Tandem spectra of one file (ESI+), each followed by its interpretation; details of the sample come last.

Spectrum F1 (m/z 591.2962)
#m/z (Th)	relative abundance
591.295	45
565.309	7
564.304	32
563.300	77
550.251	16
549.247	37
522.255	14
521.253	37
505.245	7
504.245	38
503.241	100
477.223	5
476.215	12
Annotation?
Precursor loses CO to 563.300, C3H6 to 549.247. It comes off at 6.2 min.

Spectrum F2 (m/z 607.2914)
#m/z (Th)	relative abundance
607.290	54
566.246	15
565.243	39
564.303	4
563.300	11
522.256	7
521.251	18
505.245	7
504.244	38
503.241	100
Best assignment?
Precursor loses C3H6 to 565.243, CO2 to 563.300. It comes off at 6.3 min.

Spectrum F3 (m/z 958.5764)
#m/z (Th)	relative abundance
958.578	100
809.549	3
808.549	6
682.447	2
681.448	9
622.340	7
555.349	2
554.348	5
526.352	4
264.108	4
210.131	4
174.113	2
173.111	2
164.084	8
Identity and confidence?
Low-mass fragments fit 174.113 C8H16NO3+. It comes off at 6.4 min.

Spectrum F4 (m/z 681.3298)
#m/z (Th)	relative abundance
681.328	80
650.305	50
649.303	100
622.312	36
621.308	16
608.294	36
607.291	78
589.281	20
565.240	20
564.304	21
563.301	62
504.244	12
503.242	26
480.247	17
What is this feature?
Precursor loses CH4O to 649.303, C2H4O2 to 621.308. It comes off at 6.3 min.

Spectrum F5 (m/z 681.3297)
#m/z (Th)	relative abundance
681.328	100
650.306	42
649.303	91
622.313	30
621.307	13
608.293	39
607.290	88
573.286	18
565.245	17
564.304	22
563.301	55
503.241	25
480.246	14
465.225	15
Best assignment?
Precursor loses CH4O to 649.303, C2H4O2 to 621.307. It comes off at 6.2 min.

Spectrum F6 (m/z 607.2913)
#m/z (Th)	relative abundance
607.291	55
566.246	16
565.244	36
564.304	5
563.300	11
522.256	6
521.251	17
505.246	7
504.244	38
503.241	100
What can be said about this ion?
Precursor loses C3H6 to 565.244, CO2 to 563.300. It comes off at 6.3 min.

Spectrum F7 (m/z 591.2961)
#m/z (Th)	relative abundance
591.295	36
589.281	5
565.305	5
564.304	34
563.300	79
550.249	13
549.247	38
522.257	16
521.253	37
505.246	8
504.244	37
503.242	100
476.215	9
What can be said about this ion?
Precursor loses CO to 563.300, C3H6 to 549.247. It comes off at 6.2 min.

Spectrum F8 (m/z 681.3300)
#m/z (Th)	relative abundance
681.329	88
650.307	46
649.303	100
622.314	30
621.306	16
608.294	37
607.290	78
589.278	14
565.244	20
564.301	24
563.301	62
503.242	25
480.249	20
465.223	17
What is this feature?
Precursor loses CH4O to 649.303, C2H4O2 to 621.306. It comes off at 6.3 min.

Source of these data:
Species: Moorena bouillonii
Acquired on: impact HD
Material: cyanobacterial biomass
Latitude and longitude as deposited: 13.25 N, 144.65 E
Setting: Guam
Shrimp association: shrimp
Extract: dichloromethane-methanol (2:1)
Data set: Moorena bouillonii extracts
Tags: Cyanobacterium, Moorena bouillonii
